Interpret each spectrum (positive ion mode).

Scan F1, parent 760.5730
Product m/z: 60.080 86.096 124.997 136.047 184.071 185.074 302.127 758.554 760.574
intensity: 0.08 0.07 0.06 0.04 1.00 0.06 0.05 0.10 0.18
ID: C42H83NO8P+; most likely C42H82NO8P as [M+H]+. No structure assigned. Likely class: Glycerophospholipids. Retention 727 s. CE 20.
Peaks: 60.080: C3H10N+; 86.096: C5H12N+; 184.071: C5H15NO4P+; 760.574: precursor

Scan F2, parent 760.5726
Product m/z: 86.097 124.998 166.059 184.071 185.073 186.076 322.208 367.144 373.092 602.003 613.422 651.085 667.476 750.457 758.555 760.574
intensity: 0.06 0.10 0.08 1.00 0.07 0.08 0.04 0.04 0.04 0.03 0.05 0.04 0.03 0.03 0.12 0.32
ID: C42H83NO8P+; most likely C42H82NO8P as [M+H]+. No structure assigned. Likely class: Glycerophospholipids. A better scan would help confirm this. Retention 727 s. CE 20.
Peaks: 86.097: C5H12N+; 124.998: C2H6O4P+; 184.071: C5H15NO4P+; 186.076: C8H12NO4+; 760.574: precursor

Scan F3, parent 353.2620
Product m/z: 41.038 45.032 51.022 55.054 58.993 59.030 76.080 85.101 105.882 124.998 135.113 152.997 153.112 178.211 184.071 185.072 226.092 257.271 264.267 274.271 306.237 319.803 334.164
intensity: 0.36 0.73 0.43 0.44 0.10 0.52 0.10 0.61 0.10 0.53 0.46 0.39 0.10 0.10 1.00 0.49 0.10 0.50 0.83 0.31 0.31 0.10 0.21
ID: Low-mass fragments fit 85.101 C6H13+, 55.054 C4H7+, 45.032 C2H5O+, 41.038 C3H5+. Retention 724 s. CE 20.

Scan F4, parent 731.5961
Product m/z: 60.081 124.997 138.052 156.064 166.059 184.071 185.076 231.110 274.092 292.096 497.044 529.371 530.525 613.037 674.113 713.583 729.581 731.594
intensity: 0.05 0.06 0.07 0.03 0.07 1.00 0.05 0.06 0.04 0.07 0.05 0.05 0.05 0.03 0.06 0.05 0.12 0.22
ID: Ion formula probably C41H84N2O6P+. Likely class: Sphingolipids. Retention 725 s. CE 20.
Peaks: 60.081: C3H10N+; 124.997: C4HN2O3+; 184.071: C5H15NO4P+; 530.525: C36H68NO+; 731.594: precursor

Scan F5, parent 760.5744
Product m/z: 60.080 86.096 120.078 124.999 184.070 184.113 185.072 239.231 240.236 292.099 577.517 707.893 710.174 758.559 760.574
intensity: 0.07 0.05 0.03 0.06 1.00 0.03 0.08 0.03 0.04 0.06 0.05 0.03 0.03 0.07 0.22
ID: C42H83NO8P+; most likely C42H82NO8P as [M+H]+. No structure assigned. Likely class: Glycerophospholipids. Retention 726 s. CE 20.
Peaks: 60.080: C3H10N+; 86.096: C5H12N+; 124.999: C2H6O4P+; 184.070: C5H15NO4P+; 577.517: C37H69O4+; 760.574: precursor

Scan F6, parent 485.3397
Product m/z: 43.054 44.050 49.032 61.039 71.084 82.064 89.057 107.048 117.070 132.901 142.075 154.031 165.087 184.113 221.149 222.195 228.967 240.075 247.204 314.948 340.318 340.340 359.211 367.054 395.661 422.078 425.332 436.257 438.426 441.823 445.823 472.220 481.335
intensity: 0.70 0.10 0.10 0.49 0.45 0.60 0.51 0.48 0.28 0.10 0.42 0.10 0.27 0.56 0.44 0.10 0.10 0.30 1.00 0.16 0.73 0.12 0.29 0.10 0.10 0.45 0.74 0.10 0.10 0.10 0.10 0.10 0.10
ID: Ion formula probably C27H49O7+. A better scan would help confirm this. Much of the strong signal is not assigned to this ion. Retention 726 s. CE 20.

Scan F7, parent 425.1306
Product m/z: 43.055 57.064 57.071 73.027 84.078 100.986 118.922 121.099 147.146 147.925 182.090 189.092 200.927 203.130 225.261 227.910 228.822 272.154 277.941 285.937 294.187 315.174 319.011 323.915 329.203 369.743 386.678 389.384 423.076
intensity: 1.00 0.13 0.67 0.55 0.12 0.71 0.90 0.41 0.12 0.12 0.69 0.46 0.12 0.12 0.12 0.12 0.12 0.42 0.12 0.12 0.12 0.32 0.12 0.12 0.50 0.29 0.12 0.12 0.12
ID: Low-mass fragments fit 73.027 C3H5O2+, 57.071 C4H9+, 43.055 C3H7+. The spectrum may be mixed. Retention 727 s. CE 20.

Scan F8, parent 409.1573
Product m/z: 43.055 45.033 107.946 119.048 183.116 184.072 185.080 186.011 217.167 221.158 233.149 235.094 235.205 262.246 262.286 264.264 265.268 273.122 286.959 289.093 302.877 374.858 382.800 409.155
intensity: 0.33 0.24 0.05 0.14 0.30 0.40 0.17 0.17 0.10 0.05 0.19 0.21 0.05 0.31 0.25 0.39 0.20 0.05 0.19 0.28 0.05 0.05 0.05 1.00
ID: Low-mass fragments fit 45.033 C2H5O+, 43.055 C3H7+. Retention 727 s. CE 20.

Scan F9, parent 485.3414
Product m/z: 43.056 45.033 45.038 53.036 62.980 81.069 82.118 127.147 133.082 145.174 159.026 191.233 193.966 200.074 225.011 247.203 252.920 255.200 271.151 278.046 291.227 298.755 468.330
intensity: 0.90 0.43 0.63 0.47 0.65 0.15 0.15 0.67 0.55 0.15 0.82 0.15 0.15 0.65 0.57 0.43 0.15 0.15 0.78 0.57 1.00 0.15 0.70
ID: Ion formula probably C27H49O7+. A better scan would help confirm this. Much of the strong signal is not assigned to this ion. Retention 726 s. CE 20.

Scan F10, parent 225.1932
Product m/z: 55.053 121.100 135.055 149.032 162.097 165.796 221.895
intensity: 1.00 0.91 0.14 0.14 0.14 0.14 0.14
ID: Ranked ion formulas (unconfirmed): C13H25N2O+ (score 0.36, explains 51%). Low-mass fragments fit 55.053 C4H7+. Retention 727 s. CE 20.

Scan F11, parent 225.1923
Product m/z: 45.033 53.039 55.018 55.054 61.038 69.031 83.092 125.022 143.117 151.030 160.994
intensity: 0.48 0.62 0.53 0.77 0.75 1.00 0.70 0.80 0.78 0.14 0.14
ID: The ion is C13H25N2O+. A better scan would help confirm this. The spectrum may be mixed. Retention 724 s. CE 20.
Peaks: 45.033: C2H5O+; 53.039: C4H5+; 55.018: C3H3O+; 55.054: C4H7+; 143.117: C7H15N2O+ loss of C6H10

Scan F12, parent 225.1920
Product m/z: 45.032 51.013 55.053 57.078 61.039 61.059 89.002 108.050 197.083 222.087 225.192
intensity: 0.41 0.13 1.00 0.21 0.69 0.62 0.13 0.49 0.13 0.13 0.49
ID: [M+H]+ of C13H24N2O; best candidate, uncertain: Dicyclohexylurea, O=C(NC1CCCCC1)NC1CCCCC1. A better scan would help confirm this. Retention 725 s. CE 20.
Ranked candidates for C13H24N2O [M+H]+: Dicyclohexylurea, O=C(NC1CCCCC1)NC1CCCCC1 (57%); not listed (43%)
Peaks: 45.032: C2H5O+; 55.053: C4H7+; 225.192: precursor

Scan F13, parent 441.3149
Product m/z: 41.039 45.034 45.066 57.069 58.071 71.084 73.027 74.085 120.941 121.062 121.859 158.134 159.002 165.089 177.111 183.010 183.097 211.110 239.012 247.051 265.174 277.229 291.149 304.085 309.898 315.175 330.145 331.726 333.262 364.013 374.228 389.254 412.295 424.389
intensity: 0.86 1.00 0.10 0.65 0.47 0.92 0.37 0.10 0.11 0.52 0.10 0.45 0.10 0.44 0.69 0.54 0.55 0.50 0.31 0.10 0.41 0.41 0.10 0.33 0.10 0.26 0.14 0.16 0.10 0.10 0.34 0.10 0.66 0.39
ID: Low-mass fragments fit 73.027 C3H5O2+, 71.084 C5H11+, 57.069 C4H9+, 45.034 C2H5O+, 41.039 C3H5+. Retention 725 s. CE 20.

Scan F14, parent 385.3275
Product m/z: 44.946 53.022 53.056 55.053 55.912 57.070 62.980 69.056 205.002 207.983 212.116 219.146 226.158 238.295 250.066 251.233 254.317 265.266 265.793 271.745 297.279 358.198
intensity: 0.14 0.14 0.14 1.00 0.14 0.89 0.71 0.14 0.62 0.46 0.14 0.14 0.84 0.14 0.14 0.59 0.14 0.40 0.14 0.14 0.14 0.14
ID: Ranked ion formulas (unconfirmed): C23H45O4+ (score 0.27, explains 36%). Low-mass fragments fit 57.070 C4H9+, 55.053 C4H7+. The spectrum may be mixed. Retention 725 s. CE 20.

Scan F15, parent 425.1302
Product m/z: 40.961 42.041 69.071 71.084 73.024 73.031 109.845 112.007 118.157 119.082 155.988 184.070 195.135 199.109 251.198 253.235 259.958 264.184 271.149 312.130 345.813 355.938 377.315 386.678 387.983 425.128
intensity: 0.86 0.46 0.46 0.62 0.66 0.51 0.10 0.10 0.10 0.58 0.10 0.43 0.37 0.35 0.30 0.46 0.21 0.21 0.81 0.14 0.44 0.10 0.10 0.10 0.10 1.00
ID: Low-mass fragments fit 71.084 C5H11+, 69.071 C5H9+. Retention 728 s. CE 20.

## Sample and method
Organism or sample type: Homo sapiens
Mass spectrometer: Bruker TIMS tof MS
Study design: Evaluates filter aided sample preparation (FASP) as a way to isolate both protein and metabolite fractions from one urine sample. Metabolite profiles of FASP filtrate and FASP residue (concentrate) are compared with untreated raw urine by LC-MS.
Material: urine
Extract: untreated raw urine
Sample: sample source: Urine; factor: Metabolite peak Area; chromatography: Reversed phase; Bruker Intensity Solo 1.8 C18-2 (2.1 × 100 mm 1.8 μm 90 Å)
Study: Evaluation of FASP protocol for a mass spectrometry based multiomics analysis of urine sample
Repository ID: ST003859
